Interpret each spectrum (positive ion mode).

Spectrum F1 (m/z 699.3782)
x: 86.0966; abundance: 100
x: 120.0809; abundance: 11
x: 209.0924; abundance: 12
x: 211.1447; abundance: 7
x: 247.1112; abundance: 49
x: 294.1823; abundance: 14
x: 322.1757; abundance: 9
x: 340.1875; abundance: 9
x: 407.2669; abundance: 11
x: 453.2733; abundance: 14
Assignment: Small ions: 120.0809 C8H10N+, 86.0966 C5H12N+. Commonly read as 86.0966 (leucine or isoleucine immonium), though other structures fit. RT 5.0 min.

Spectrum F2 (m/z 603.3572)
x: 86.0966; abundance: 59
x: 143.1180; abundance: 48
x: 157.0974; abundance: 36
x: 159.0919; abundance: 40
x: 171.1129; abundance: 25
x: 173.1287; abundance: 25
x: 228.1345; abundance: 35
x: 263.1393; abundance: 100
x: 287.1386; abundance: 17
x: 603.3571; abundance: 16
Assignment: Small ions: 173.1287 C8H17N2O2+, 171.1129 C8H15N2O2+, 159.0919 C10H11N2+, 157.0974 C7H13N2O2+, 143.1180 C7H15N2O+, 86.0966 C5H12N+. Commonly read as 159.0919 (tryptophan immonium), 86.0966 (leucine or isoleucine immonium), though other structures fit. RT 5.0 min.

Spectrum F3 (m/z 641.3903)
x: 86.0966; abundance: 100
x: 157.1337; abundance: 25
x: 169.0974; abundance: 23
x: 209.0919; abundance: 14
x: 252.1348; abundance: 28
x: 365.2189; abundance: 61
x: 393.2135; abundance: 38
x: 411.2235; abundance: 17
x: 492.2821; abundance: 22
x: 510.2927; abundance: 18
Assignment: Small ions: 169.0974 C8H13N2O2+, 157.1337 C8H17N2O+, 86.0966 C5H12N+. Commonly read as 86.0966 (leucine or isoleucine immonium), though other structures fit. RT 5.0 min.

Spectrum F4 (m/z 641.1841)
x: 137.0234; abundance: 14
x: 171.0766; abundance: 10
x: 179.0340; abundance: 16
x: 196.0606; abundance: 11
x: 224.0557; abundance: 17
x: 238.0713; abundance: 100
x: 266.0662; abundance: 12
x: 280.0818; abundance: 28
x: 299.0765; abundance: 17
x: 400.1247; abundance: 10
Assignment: Ranked ion formulas (unconfirmed): C27H33N2O16+ (score 0.19, explains 100%). Small ions: 171.0766 C7H11N2O3+. RT 4.8 min.

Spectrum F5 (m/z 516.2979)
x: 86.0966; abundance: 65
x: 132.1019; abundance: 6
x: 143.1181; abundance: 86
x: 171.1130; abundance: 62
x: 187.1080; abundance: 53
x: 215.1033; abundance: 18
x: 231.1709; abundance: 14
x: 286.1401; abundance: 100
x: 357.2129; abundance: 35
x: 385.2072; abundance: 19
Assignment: Small ions: 171.1130 C8H15N2O2+, 143.1181 C7H15N2O+, 132.1019 C6H14NO2+, 86.0966 C5H12N+. Commonly read as 86.0966 (leucine or isoleucine immonium), though other structures fit. RT 4.8 min.

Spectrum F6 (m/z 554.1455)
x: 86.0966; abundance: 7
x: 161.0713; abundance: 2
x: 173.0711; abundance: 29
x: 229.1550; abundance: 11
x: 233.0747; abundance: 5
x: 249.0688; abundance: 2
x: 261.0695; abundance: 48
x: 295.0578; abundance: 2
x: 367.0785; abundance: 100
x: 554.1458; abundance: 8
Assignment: Ranked ion formulas (unconfirmed): C23H28N3O11S+ (score 0.11, explains 100%). Small ions: 86.0966 C5H12N+. RT 4.9 min.

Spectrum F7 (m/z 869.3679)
x: 130.0652; abundance: 21; annotation: C9H8N+
x: 136.0758; abundance: 48; annotation: C8H10NO+
x: 157.0611; abundance: 10; annotation: C6H9N2O3+
x: 159.0918; abundance: 100; annotation: C10H11N2+
x: 170.0600; abundance: 9; annotation: C11H8NO+
x: 207.1130; abundance: 9; annotation: C11H15N2O2+
x: 285.0872; abundance: 25; annotation: C15H13N2O4+
x: 302.1138; abundance: 27; annotation: C15H16N3O4+
x: 504.1727; abundance: 9
x: 575.2098; abundance: 18
Assignment: Ion C40H53N8O14+, likely [M+H]+ of C40H52N8O14; structure open. RT 5.2 min.

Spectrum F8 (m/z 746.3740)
x: 86.0966; abundance: 41; annotation: C5H12N+
x: 120.0812; abundance: 21; annotation: C8H10N+
x: 141.1024; abundance: 55; annotation: C7H13N2O+
x: 169.0974; abundance: 48; annotation: C8H13N2O2+
x: 203.1218; abundance: 24
x: 213.0871; abundance: 91; annotation: C9H13N2O4+
x: 253.1190; abundance: 25
x: 256.1288; abundance: 26; annotation: C11H18N3O4+
x: 421.2097; abundance: 31; annotation: C20H29N4O6+
x: 746.3729; abundance: 100; annotation: C35H52N7O11+ precursor
Assignment: Tentative composition C35H52N7O11+. RT 4.8 min.

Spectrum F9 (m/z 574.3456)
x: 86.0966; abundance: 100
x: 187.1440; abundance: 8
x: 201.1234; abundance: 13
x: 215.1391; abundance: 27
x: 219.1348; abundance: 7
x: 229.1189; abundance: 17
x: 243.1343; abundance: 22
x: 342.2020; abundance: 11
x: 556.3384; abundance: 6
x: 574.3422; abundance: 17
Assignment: Small ions: 86.0966 C5H12N+. Commonly read as 86.0966 (leucine or isoleucine immonium), though other structures fit. RT 4.8 min.

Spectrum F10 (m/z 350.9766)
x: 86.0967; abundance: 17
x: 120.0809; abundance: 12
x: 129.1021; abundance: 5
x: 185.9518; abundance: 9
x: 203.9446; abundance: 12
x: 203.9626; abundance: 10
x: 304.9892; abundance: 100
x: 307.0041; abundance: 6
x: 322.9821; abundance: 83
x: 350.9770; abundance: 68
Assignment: Ranked ion formulas (unconfirmed): C9H7N2O11S+ (score 0.24, explains 62%). Neutral losses: CO to 322.9821. Small ions: 120.0809 C8H10N+, 86.0967 C5H12N+. Commonly read as 86.0967 (leucine or isoleucine immonium), though other structures fit. RT 4.8 min.

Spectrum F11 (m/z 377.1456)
x: 186.1034; abundance: 7; annotation: C11H12N3+ (loss of C6H9NO6)
x: 217.0979; abundance: 6; annotation: C12H13N2O2+ (loss of C5H8N2O4)
x: 229.0975; abundance: 17; annotation: C13H13N2O2+ (loss of C4H8N2O4)
x: 244.0957; abundance: 19; annotation: C12H12N4O2+•
x: 257.1037; abundance: 100; annotation: C13H13N4O2+ (loss of C4H8O4)
x: 282.0874; abundance: 9; annotation: C15H12N3O3+ (loss of C2H9NO3)
x: 300.0986; abundance: 9; annotation: C15H14N3O4+ (loss of C2H7NO2)
x: 317.1128; abundance: 7; annotation: C16H17N2O5+ (loss of CH4N2O)
x: 360.1195; abundance: 66; annotation: C17H18N3O6+ (loss of NH3)
x: 377.1452; abundance: 18; annotation: C17H21N4O6+ precursor
Assignment: [M+H]+ of C17H20N4O6, probably Riboflavin, Cc1cc2nc3c(=O)[nH]c(=O)nc-3n(CC(O)C(O)C(O)CO)c2cc1C. Likely class: Pteridines and derivatives. RT 5.2 min.
Possible structures for C17H20N4O6 [M+H]+ (probability): Riboflavin, Cc1cc2nc3c(=O)[nH]c(=O)nc-3n(CC(O)C(O)C(O)CO)c2cc1C: 0.83; other: 0.17

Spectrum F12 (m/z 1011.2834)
x: 137.0235; abundance: 9; annotation: C7H5O3+
x: 179.0340; abundance: 9; annotation: C9H7O4+
x: 206.0450; abundance: 8; annotation: C10H8NO4+
x: 224.0556; abundance: 100; annotation: C10H10NO5+
x: 227.0339; abundance: 8; annotation: C13H7O4+
x: 266.0661; abundance: 63; annotation: C12H12NO6+
x: 290.0676; abundance: 9; annotation: C14H12NO6+
x: 302.0665; abundance: 10; annotation: C15H12NO6+
x: 332.0768; abundance: 17; annotation: C16H14NO7+
x: 386.1082; abundance: 11; annotation: C16H20NO10+
Assignment: Tentatively diglucosyl-enterobactin, O=C(NC1COC(=O)C(NC(=O)c2cc(C3OC(CO)C(O)C(O)C3O)cc(O)c2O)COC(=O)C(NC(=O)c2cc(C3OC(CO)C(O)C(O)C3O)cc(O)c2O)COC1=O)c1cccc(O)c1O (C42H47N3O25, [M+NH4]+). RT 4.9 min.
Possible structures for C42H47N3O25 [M+NH4]+ (probability): diglucosyl-enterobactin, O=C(NC1COC(=O)C(NC(=O)c2cc(C3OC(CO)C(O)C(O)C3O)cc(O)c2O)COC(=O)C(NC(=O)c2cc(C3OC(CO)C(O)C(O)C3O)cc(O)c2O)COC1=O)c1cccc(O)c1O: 0.51; other: 0.49

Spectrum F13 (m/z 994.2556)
x: 179.0339; abundance: 11; annotation: C9H7O4+
x: 206.0449; abundance: 9; annotation: C10H8NO4+
x: 224.0557; abundance: 82; annotation: C10H10NO5+
x: 263.0557; abundance: 9; annotation: C13H11O6+
x: 266.0665; abundance: 100; annotation: C12H12NO6+
x: 290.0663; abundance: 18; annotation: C14H12NO6+
x: 302.0670; abundance: 10; annotation: C15H12NO6+
x: 316.0809; abundance: 9; annotation: C16H14NO6+
x: 332.0769; abundance: 23; annotation: C16H14NO7+
x: 386.1090; abundance: 13; annotation: C16H20NO10+
Assignment: [M+H]+ of C42H47N3O25; a weak lead is diglucosyl-enterobactin, O=C(NC1COC(=O)C(NC(=O)c2cc(C3OC(CO)C(O)C(O)C3O)cc(O)c2O)COC(=O)C(NC(=O)c2cc(C3OC(CO)C(O)C(O)C3O)cc(O)c2O)COC1=O)c1cccc(O)c1O or something close to it. RT 4.9 min.
Possible structures for C42H47N3O25 [M+H]+ (probability): diglucosyl-enterobactin, O=C(NC1COC(=O)C(NC(=O)c2cc(C3OC(CO)C(O)C(O)C3O)cc(O)c2O)COC(=O)C(NC(=O)c2cc(C3OC(CO)C(O)C(O)C3O)cc(O)c2O)COC1=O)c1cccc(O)c1O: 0.21; other: 0.79

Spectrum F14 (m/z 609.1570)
x: 86.0966; abundance: 4
x: 120.0809; abundance: 4; annotation: C8H10N+
x: 137.0234; abundance: 6; annotation: C7H5O3+
x: 178.0499; abundance: 7; annotation: C9H8NO3+
x: 179.0340; abundance: 9; annotation: C9H7O4+
x: 224.0556; abundance: 100; annotation: C10H10NO5+
x: 242.0660; abundance: 5; annotation: C10H12NO6+
x: 248.0557; abundance: 14; annotation: C12H10NO5+
x: 299.0766; abundance: 13; annotation: C13H15O8+
x: 368.0982; abundance: 4; annotation: C16H18NO9+
Assignment: Ion C26H29N2O15+, likely [M+H]+ of C26H28N2O15; structure open. RT 5.0 min.
Possible structures (probability): O=C(NC1COC(=O)C(NC(=O)c2cc(C3OC(CO)C(O)C(O)C3O)cc(O)c2O)COC1=O)c1cccc(O)c1O as [M+H]+ (in silico): 0.09; O=C(NC(COC(=O)C(CO)NC(=O)c1cc(C2OC(CO)C(O)C(O)C2O)cc(O)c1O)C(=O)O)c1cccc(O)c1O as [M+H-H2O]+: 0.08; O=C(NC(COC(=O)C(CO)NC(=O)c1cccc(O)c1O)C(=O)O)c1cc(C2OC(CO)C(O)C(O)C2O)cc(O)c1O as [M+H-H2O]+: 0.04; other: 0.79

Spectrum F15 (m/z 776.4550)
x: 86.0965; abundance: 20; annotation: C5H12N+
x: 127.0867; abundance: 15; annotation: C6H11N2O+
x: 155.0815; abundance: 26; annotation: C7H11N2O2+
x: 183.1494; abundance: 100; annotation: C10H19N2O+
x: 237.1237; abundance: 34; annotation: C12H17N2O3+
x: 240.1703; abundance: 15; annotation: C12H22N3O2+
x: 268.1655; abundance: 19; annotation: C13H22N3O3+
x: 294.1823; abundance: 16; annotation: C15H24N3O3+
x: 353.2543; abundance: 17
x: 776.4553; abundance: 16; annotation: C38H62N7O10+ precursor
Assignment: Ion C38H62N7O10+, likely [M+H]+ of C38H61N7O10; structure open. RT 5.3 min.

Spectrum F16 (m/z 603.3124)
x: 86.0966; abundance: 5; annotation: C5H12N+
x: 130.0652; abundance: 4
x: 132.0809; abundance: 4
x: 159.0919; abundance: 100; annotation: C10H11N2+
x: 187.0867; abundance: 6; annotation: C11H11N2O+
x: 201.1234; abundance: 15; annotation: C9H17N2O3+
x: 229.1185; abundance: 6; annotation: C10H17N2O4+
x: 258.1603; abundance: 7; annotation: C15H20N3O+
x: 286.1575; abundance: 5
x: 415.1979; abundance: 18; annotation: C21H27N4O5+ (loss of C8H16N2O3)
Assignment: Tentative composition C29H43N6O8+. RT 5.1 min.

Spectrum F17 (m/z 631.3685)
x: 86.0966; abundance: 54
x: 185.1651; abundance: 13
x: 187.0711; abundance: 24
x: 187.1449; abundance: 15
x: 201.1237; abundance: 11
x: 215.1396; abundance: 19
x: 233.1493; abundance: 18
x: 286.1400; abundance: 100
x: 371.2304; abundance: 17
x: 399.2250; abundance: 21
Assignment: Small ions: 86.0966 C5H12N+. Commonly read as 86.0966 (leucine or isoleucine immonium), though other structures fit. RT 4.8 min.

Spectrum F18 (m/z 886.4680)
x: 159.0918; abundance: 100; annotation: C10H11N2+
x: 169.0972; abundance: 45; annotation: C8H13N2O2+
x: 171.1129; abundance: 34; annotation: C8H15N2O2+
x: 183.1494; abundance: 57; annotation: C10H19N2O+
x: 203.1026; abundance: 32; annotation: C8H15N2O4+
x: 211.1445; abundance: 100; annotation: C11H19N2O2+
x: 282.1814; abundance: 52; annotation: C14H24N3O3+
x: 419.2133; abundance: 43
x: 440.2664; abundance: 42
x: 886.4678; abundance: 45; annotation: C42H64N9O12+ precursor
Assignment: Ion C42H64N9O12+, likely [M+H]+ of C42H63N9O12; structure open. RT 4.9 min.

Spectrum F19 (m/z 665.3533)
x: 86.0966; abundance: 100; annotation: C5H12N+
x: 120.0809; abundance: 59; annotation: C8H10N+
x: 174.0547; abundance: 15; annotation: C10H8NO2+
x: 187.1441; abundance: 15; annotation: C9H19N2O2+
x: 197.1287; abundance: 14; annotation: C10H17N2O2+
x: 235.1077; abundance: 35; annotation: C12H15N2O3+
x: 263.1029; abundance: 14; annotation: C13H15N2O4+
x: 312.1574; abundance: 19
x: 330.1665; abundance: 20; annotation: C14H24N3O6+
x: 665.3533; abundance: 12; annotation: C31H49N6O10+ precursor
Assignment: Ion C31H49N6O10+, likely [M+H]+ of C31H48N6O10; structure open. A better scan would help confirm this. RT 5.0 min.

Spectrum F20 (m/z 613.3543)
x: 86.0966; abundance: 36; annotation: C5H12N+
x: 155.0816; abundance: 63; annotation: C7H11N2O2+
x: 183.1492; abundance: 17; annotation: C10H19N2O+
x: 211.1442; abundance: 13; annotation: C11H19N2O2+
x: 233.1135; abundance: 10; annotation: C9H17N2O5+
x: 268.1657; abundance: 29; annotation: C13H22N3O3+
x: 353.2553; abundance: 11
x: 383.1927; abundance: 28; annotation: C17H27N4O6+
x: 500.2703; abundance: 26; annotation: C22H38N5O8+ (loss of C6H11NO)
x: 613.3527; abundance: 100; annotation: C28H49N6O9+ precursor
Assignment: Ion C28H49N6O9+, likely [M+H]+ of C28H48N6O9; structure open. RT 4.9 min.

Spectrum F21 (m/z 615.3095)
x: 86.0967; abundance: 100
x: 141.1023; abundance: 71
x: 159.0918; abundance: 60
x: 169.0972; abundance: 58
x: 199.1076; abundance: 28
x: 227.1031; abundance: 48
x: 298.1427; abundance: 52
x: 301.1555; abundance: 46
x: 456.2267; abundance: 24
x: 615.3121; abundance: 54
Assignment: Small ions: 169.0972 C8H13N2O2+, 159.0918 C10H11N2+, 141.1023 C7H13N2O+, 86.0967 C5H12N+. Commonly read as 159.0918 (tryptophan immonium), 86.0967 (leucine or isoleucine immonium), though other structures fit. RT 5.0 min.

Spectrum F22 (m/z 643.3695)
x: 86.0966; abundance: 49; annotation: C5H12N+
x: 183.1493; abundance: 100; annotation: C10H19N2O+
x: 201.1237; abundance: 18; annotation: C9H17N2O3+
x: 205.1184; abundance: 17; annotation: C8H17N2O4+
x: 211.1444; abundance: 25; annotation: C11H19N2O2+
x: 238.0710; abundance: 25; annotation: C11H12NO5+
x: 326.1714; abundance: 93; annotation: C15H24N3O5+
x: 411.2593; abundance: 19
x: 439.2553; abundance: 23
x: 643.3677; abundance: 41; annotation: C29H51N6O10+ precursor
Assignment: Ion C29H51N6O10+, likely [M+H]+ of C29H50N6O10; structure open. RT 4.8 min.

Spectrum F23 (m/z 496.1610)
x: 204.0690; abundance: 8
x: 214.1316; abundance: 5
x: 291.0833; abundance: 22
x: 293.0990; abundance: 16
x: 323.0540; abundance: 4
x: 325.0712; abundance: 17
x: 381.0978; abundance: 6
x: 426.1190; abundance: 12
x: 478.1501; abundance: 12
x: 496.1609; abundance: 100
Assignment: Neutral losses: H2O to 478.1501. RT 5.0 min.

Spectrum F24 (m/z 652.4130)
x: 86.0966; abundance: 5
x: 87.0442; abundance: 14; annotation: C4H7O2+
x: 89.0598; abundance: 100; annotation: C4H9O2+
x: 120.0807; abundance: 3
x: 131.0705; abundance: 5; annotation: C6H11O3+
x: 133.0861; abundance: 73; annotation: C6H13O3+
x: 177.1123; abundance: 16; annotation: C8H17O4+
x: 221.1384; abundance: 4
x: 635.3865; abundance: 6; annotation: C28H59O15+ (loss of NH3)
x: 652.4044; abundance: 3
Assignment: Tentative composition C28H62NO15+. RT 5.0 min.

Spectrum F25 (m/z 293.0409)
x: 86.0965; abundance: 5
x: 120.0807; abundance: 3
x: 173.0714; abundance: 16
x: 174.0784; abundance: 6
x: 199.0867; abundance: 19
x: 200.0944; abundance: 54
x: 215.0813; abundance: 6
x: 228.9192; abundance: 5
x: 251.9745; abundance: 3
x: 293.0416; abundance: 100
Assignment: Ranked ion formulas (unconfirmed): C13H13N2O2S2+ (score 0.34, explains 66%). Small ions: 86.0965 C5H12N+. RT 5.2 min.

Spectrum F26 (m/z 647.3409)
x: 86.0966; abundance: 21; annotation: C5H12N+
x: 166.0864; abundance: 16; annotation: C9H12NO2+
x: 169.1337; abundance: 83; annotation: C9H17N2O+
x: 183.1494; abundance: 53; annotation: C10H19N2O+
x: 197.1286; abundance: 25; annotation: C10H17N2O2+
x: 211.1443; abundance: 56; annotation: C11H19N2O2+
x: 254.1501; abundance: 15; annotation: C12H20N3O3+
x: 369.1773; abundance: 19; annotation: C16H25N4O6+
x: 534.2559; abundance: 20; annotation: C25H36N5O8+ (loss of C6H11NO)
x: 647.3406; abundance: 100; annotation: C31H47N6O9+ precursor
Assignment: Ion C31H47N6O9+, likely [M+H]+ of C31H46N6O9; structure open. RT 4.8 min.

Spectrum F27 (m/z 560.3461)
x: 86.0966; abundance: 93; annotation: C5H12N+
x: 120.0809; abundance: 72; annotation: C8H10N+
x: 141.1023; abundance: 63; annotation: C7H13N2O+
x: 169.0974; abundance: 100; annotation: C8H13N2O2+
x: 183.1493; abundance: 81; annotation: C10H19N2O+
x: 211.1442; abundance: 89; annotation: C11H19N2O2+
x: 265.9753; abundance: 61
x: 316.1659; abundance: 55; annotation: C17H22N3O3+
x: 326.9580; abundance: 71
x: 560.3450; abundance: 95; annotation: C29H46N5O6+ precursor
Assignment: Ion C29H46N5O6+, likely [M+H]+ of C29H45N5O6; structure open. RT 5.2 min.

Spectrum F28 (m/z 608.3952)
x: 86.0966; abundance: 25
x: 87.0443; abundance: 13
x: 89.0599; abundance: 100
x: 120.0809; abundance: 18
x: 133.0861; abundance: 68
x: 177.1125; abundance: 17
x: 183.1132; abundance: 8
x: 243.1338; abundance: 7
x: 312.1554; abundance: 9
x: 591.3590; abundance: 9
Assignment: Small ions: 133.0861 C6H13O3+, 120.0809 C8H10N+, 89.0599 C4H9O2+, 87.0443 C4H7O2+, 86.0966 C5H12N+. Commonly read as 133.0861 (polyethylene glycol unit), 120.0809 (phenylalanine immonium), 89.0599 (polyethylene glycol unit), though other structures fit. RT 4.9 min.

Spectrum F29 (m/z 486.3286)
x: 86.0966; abundance: 100; annotation: C5H12N+
x: 143.1182; abundance: 14; annotation: C7H15N2O+
x: 159.0919; abundance: 20; annotation: C10H11N2+
x: 171.1130; abundance: 16; annotation: C8H15N2O2+
x: 211.1443; abundance: 15; annotation: C11H19N2O2+
x: 256.1663; abundance: 16; annotation: C12H22N3O3+
x: 259.1082; abundance: 17; annotation: C14H15N2O3+
x: 284.1396; abundance: 13
x: 284.1967; abundance: 17; annotation: C14H26N3O3+
x: 373.1878; abundance: 15
Assignment: Ion C23H44N5O6+, likely [M+H]+ of C23H43N5O6; structure open. A better scan would help confirm this. RT 4.8 min.

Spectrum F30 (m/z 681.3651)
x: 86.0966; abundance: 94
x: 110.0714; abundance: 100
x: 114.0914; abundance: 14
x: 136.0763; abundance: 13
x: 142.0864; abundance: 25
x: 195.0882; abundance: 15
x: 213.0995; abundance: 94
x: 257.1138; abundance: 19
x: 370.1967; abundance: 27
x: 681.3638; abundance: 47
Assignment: Small ions: 142.0864 C7H12NO2+, 136.0763 C8H10NO+, 114.0914 C6H12NO+, 110.0714 C5H8N3+, 86.0966 C5H12N+. Commonly read as 110.0714 (histidine immonium), 86.0966 (leucine or isoleucine immonium), though other structures fit. RT 4.7 min.

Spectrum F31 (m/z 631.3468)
x: 86.0966; abundance: 46; annotation: C5H12N+
x: 132.1021; abundance: 53; annotation: C6H14NO2+
x: 159.0919; abundance: 50; annotation: C10H11N2+
x: 187.0869; abundance: 26; annotation: C11H11N2O+
x: 200.1434; abundance: 26; annotation: C14H18N+
x: 255.1495; abundance: 58; annotation: C16H19N2O+
x: 272.1760; abundance: 100; annotation: C16H22N3O+
x: 300.1705; abundance: 33; annotation: C17H22N3O2+
x: 314.1709; abundance: 18; annotation: C14H24N3O5+
x: 429.2131; abundance: 22; annotation: C22H29N4O5+
Assignment: Ion C31H47N6O8+, likely [M+H]+ of C31H46N6O8; structure open. RT 5.1 min.

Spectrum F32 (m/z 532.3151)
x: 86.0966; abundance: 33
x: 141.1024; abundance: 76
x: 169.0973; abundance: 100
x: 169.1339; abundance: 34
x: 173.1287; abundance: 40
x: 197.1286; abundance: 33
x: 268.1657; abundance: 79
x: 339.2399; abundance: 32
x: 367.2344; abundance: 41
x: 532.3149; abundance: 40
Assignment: Small ions: 173.1287 C8H17N2O2+, 169.1339 C9H17N2O+, 169.0973 C8H13N2O2+, 141.1024 C7H13N2O+, 86.0966 C5H12N+. Commonly read as 86.0966 (leucine or isoleucine immonium), though other structures fit. RT 4.7 min.

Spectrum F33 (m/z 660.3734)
x: 84.0446; abundance: 47; annotation: C4H6NO+
x: 86.0966; abundance: 32; annotation: C5H12N+
x: 101.0711; abundance: 100; annotation: C4H9N2O+
x: 130.0653; abundance: 42; annotation: C9H8N+
x: 132.1020; abundance: 39; annotation: C6H14NO2+
x: 159.0918; abundance: 76; annotation: C10H11N2+
x: 230.1141; abundance: 26; annotation: C9H16N3O4+
x: 253.0973; abundance: 29; annotation: C15H13N2O2+
x: 398.1827; abundance: 34
x: 416.1925; abundance: 31; annotation: C20H26N5O5+
Assignment: Ion C32H50N7O8+, likely [M+H]+ of C32H49N7O8; structure open. RT 5.1 min.

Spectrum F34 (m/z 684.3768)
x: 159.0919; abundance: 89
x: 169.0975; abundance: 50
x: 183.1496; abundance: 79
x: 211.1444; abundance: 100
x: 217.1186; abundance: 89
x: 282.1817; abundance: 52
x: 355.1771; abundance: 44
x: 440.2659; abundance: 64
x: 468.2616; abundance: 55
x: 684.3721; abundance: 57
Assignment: Small ions: 169.0975 C8H13N2O2+, 159.0919 C10H11N2+. Commonly read as 159.0919 (tryptophan immonium), though other structures fit. RT 4.9 min.

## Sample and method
Organism: Escherichia coli
Mass spectrometer: Q Exactive
Preparation in this study: Culture extracts and standards analysed by LC-MS on a Q Exactive, native mode or chelomics mode with post-column metal (Fe, Cu, Zn) addition.
Study design: Benchmarking of a chelomics approach (post-column metal infusion to detect metal-binding compounds) against native metabolomics. Tested on E. coli Nissle culture extracts with domoic acid and on purified siderophore and domoic acid standards.
Treatment: domoic acid
Method: chelomics
Material: culture extract
Strain: Nissle
Project: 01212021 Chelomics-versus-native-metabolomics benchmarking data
